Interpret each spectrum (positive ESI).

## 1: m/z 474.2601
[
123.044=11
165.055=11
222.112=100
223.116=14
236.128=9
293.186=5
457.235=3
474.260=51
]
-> Likely Di-dihydrocaffeoyl spermidine, O=C(CCc1ccc(O)c(O)c1)NCCCCNCCCNC(=O)CCc1ccc(O)c(O)c1 (C25H35N3O6, [M+H]+). Estimated probability 0.81. Retention 162 s.
Chance of each structure for C25H35N3O6 [M+H]+: Di-dihydrocaffeoyl spermidine, O=C(CCc1ccc(O)c(O)c1)NCCCCNCCCNC(=O)CCc1ccc(O)c(O)c1 (81%); NCCCCN(CCCNC(=O)CCc1ccc(O)c(O)c1)C(=O)CCc1ccc(O)c(O)c1 (6%); NCCCNCCCCN(C(=O)CCc1ccc(O)c(O)c1)C(=O)CCc1ccc(O)c(O)c1 (3%); NCCCN(CCCCNC(=O)CCc1ccc(O)c(O)c1)C(=O)CCc1ccc(O)c(O)c1 (3%); not listed (7%)
Peaks: 123.044: C7H7O2+; 165.055: C9H9O3+; 222.112: C12H16NO3+; 236.128: C13H18NO3+; 293.186: C16H25N2O3+; 474.260: precursor

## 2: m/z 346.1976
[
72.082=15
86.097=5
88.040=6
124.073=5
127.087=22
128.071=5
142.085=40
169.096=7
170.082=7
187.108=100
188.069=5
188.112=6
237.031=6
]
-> Tentatively Asp-Val-Leu, CC(C)CC(NC(=O)C(NC(=O)C(N)CC(=O)O)C(C)C)C(=O)O or a related isomer (C15H27N3O6, [M+H]+). Class: Polypeptides. Estimated probability 0.51. Retention 151 s.
Chance of each structure for C15H27N3O6 [M+H]+: Asp-Val-Leu, CC(C)CC(NC(=O)C(NC(=O)C(N)CC(=O)O)C(C)C)C(=O)O (18%); Asp-Val-Ile, CCC(C)C(NC(=O)C(NC(=O)C(N)CC(=O)O)C(C)C)C(=O)O (8%); not listed (74%)
Peaks: 72.082: C4H10N+; 86.097: C5H12N+; 88.040: C3H6NO2+; 127.087: C6H11N2O+; 128.071: C6H10NO2+; 142.085: C7H12NO2+; 170.082: C8H12NO3+; 187.108: C8H15N2O3+

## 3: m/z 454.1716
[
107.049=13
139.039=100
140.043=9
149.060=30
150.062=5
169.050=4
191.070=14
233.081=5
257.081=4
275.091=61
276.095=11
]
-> Likely OCC1OC(Oc2cc(O)c3c(c2)OC(c2ccc(O)cc2)C(O)C3)C(O)C(O)C1O or a close isomer (C21H24O10, [M+NH4]+). Class: Flavonoids. Estimated probability 0.90. Retention 149 s.
Chance of each structure for C21H24O10 [M+NH4]+: OCC1OC(Oc2cc(O)c3c(c2)OC(c2ccc(O)cc2)C(O)C3)C(O)C(O)C1O (25%); O=C(Cc1ccc(O)cc1)Cc1c(O)cc(O)cc1OC1OC(CO)C(O)C(O)C1O (4%); not listed (71%)
Peaks: 107.049: C7H7O+; 139.039: C7H7O3+; 149.060: C9H9O2+; 169.050: C8H9O4+; 191.070: C11H11O3+; 233.081: C13H13O4+; 257.081: C15H13O4+; 275.091: C15H15O5+

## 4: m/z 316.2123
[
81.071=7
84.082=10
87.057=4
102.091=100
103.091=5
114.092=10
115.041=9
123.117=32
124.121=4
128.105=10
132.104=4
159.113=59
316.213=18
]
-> Likely formula C16H29NO5 ([M+H]+, ion C16H30NO5+). A better scan would help confirm this. Estimated probability 0.85. Retention 141 s.
Chance of each structure for C16H29NO5 [M+H]+: COC(=O)CCC(=O)OCCN1C(C)(C)CC(O)CC1(C)C (9%); CC1(C)CC(OC(=O)CCCC(=O)O)CC(C)(C)N1CCO (in silico) (3%); not listed (88%)
Peaks: 84.082: C5H10N+; 102.091: C5H12NO+; 123.117: C9H15+; 316.213: precursor

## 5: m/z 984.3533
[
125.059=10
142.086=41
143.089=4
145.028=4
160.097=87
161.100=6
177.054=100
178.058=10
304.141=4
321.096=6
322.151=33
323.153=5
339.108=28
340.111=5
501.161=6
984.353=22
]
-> Tentative composition C41H62NO26+. Estimated probability 0.57. Retention 147 s.
Peaks: 125.059: C7H9O2+; 142.086: C7H12NO2+; 145.028: C9H5O2+; 160.097: C7H14NO3+; 177.054: C10H9O3+; 321.096: C16H17O7+; 322.151: C13H24NO8+; 339.108: C16H19O8+; 501.161: C22H29O13+; 984.353: precursor

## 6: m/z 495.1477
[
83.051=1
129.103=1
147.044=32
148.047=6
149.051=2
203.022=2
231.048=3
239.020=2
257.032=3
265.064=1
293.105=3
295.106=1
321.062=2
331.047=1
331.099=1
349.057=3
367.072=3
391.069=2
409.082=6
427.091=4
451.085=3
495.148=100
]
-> Likely formula C21H28O12 ([M+Na]+, ion C21H28NaO12+). Another ion of the same compound would help confirm this. Estimated probability 0.87. Retention 174 s.
Peaks: 147.044: C9H7O2+; 231.048: C7H12NaO7+; 451.085: C18H20NaO12+ (C3H8 lost); 495.148: precursor

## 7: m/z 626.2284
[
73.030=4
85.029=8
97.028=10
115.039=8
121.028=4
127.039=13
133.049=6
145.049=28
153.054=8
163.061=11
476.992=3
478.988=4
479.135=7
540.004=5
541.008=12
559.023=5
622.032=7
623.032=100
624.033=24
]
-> Likely formula C25H36O17 ([M+NH4]+, ion C25H40NO17+). Some main peaks are unassigned, so the spectrum may be mixed. Retention 152 s.

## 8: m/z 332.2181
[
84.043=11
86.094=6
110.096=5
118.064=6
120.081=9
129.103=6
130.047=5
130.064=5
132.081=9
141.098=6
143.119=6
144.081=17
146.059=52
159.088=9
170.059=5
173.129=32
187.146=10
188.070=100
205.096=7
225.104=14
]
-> The ion is C15H30N3O5+. A better scan would help confirm this. Some main peaks are unassigned, so the spectrum may be mixed. Retention 143 s.

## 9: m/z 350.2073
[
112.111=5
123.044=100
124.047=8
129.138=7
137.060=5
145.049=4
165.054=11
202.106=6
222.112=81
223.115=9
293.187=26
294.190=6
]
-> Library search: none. Tentative formulas, best first: C18H28N3O4+, score 0.53. Top candidate: [M+H]+ of C18H27N3O4. Assuming C18H28N3O4+: fragment formulas: 293.187 C16H25N2O3+, 222.112 C12H16NO3+, 202.106 C9H16NO4+, 165.054 C9H9O3+, 137.060 C8H9O2+, 129.138 C7H17N2+, 123.044 C7H7O2+, 112.111 C7H14N+. Retention 192 s.

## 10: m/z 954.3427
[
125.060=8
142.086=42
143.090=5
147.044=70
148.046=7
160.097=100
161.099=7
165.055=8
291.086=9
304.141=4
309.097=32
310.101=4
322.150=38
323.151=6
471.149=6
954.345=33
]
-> Tentative composition C40H60NO25+. Estimated probability 0.57. Retention 136 s.
Peaks: 125.060: C7H9O2+; 142.086: C7H12NO2+; 147.044: C9H7O2+; 160.097: C7H14NO3+; 165.055: C9H9O3+; 291.086: C15H15O6+; 309.097: C15H17O7+; 322.150: C13H24NO8+; 471.149: C21H27O12+; 954.345: precursor

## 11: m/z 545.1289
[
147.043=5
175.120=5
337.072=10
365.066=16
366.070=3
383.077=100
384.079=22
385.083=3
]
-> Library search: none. No confident formula. Precursor loses C6H10O5 to 383.077, C6H12O6 to 365.066. Retention 186 s.

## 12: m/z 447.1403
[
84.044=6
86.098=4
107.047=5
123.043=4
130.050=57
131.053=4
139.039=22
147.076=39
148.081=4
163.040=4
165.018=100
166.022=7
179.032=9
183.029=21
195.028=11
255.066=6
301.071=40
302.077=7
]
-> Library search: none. No confident formula. Low-mass fragments fit 147.076 C5H11N2O3+, 139.039 C7H7O3+, 130.050 C5H8NO3+, 84.044 C4H6NO+. Retention 154 s.

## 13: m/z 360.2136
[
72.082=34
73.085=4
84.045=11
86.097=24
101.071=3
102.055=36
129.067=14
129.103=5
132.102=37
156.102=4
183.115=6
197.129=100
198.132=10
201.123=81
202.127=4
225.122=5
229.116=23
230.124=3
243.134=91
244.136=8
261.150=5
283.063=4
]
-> Tentatively Glu-Leu-Val, CC(C)CC(NC(=O)C(N)CCC(=O)O)C(=O)NC(C(=O)O)C(C)C or a related isomer (C16H29N3O6, [M+H]+). Estimated probability 0.51. Retention 159 s.
Chance of each structure for C16H29N3O6 [M+H]+: Val-Glu-Leu, CC(C)CC(NC(=O)C(CCC(=O)O)NC(=O)C(N)C(C)C)C(=O)O (11%); Glu-Leu-Val, CC(C)CC(NC(=O)C(N)CCC(=O)O)C(=O)NC(C(=O)O)C(C)C (6%); Val-Glu-Ile, CCC(C)C(NC(=O)C(CCC(=O)O)NC(=O)C(N)C(C)C)C(=O)O (6%); Glu-Val-Leu, CC(C)CC(NC(=O)C(NC(=O)C(N)CCC(=O)O)C(C)C)C(=O)O (4%); Glu-Ile-Val, CCC(C)C(NC(=O)C(N)CCC(=O)O)C(=O)NC(C(=O)O)C(C)C (3%); not listed (70%)
Peaks: 84.045: C4H6NO+; 86.097: C5H12N+; 102.055: C4H8NO2+; 129.103: C6H13N2O+; 132.102: C6H14NO2+; 156.102: C8H14NO2+; 197.129: C10H17N2O2+; 201.123: C9H17N2O3+; 225.122: C11H17N2O3+; 243.134: C11H19N2O4+

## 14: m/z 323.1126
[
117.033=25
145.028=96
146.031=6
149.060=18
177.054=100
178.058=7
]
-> Tentatively COc1cc(C=CC(=O)OC2C(C)OC(O)C(O)C2O)ccc1O or a related isomer (C16H20O8, [M+H-H2O]+). Estimated probability 0.52. Retention 183 s.
Chance of each structure for C16H20O8 [M+H-H2O]+: COc1cc(C=CC(=O)OC2C(C)OC(O)C(O)C2O)ccc1O (40%); COc1cc(C=CC(=O)OC2C(O)C(C)OC(O)C2O)ccc1O (6%); COc1cc(C=CC(=O)OC2C(O)OC(C)C(O)C2O)ccc1O (6%); not listed (48%)
Peaks: 117.033: C8H5O+; 145.028: C9H5O2+; 149.060: C9H9O2+; 177.054: C10H9O3+

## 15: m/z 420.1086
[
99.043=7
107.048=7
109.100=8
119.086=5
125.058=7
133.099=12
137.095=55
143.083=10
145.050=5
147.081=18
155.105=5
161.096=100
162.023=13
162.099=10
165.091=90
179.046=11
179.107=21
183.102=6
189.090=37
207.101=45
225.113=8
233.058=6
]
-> Likely formula C15H21N3O9S ([M+H]+, ion C15H22N3O9S+). A better scan would help confirm this. Estimated probability 0.82. Retention 190 s.
Peaks: 99.043: C5H7O2+; 119.086: C9H11+; 137.095: C9H13O+; 145.050: C6H9O4+; 147.081: C10H11O+; 161.096: C11H13O+; 162.023: C5H8NO3S+; 165.091: C10H13O2+; 179.107: C11H15O2+; 183.102: C10H15O3+; 189.090: C10H11N3O+•; 207.101: C12H15O3+; 233.058: C8H13N2O4S+

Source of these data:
Source: Solanum tuberosum
MS platform: maXis
Study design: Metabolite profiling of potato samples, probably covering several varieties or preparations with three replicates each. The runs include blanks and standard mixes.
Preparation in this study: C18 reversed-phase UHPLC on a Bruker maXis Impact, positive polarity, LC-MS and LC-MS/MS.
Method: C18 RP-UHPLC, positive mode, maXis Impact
Dataset: Food potato 2018
Keywords: Food, potato
MassIVE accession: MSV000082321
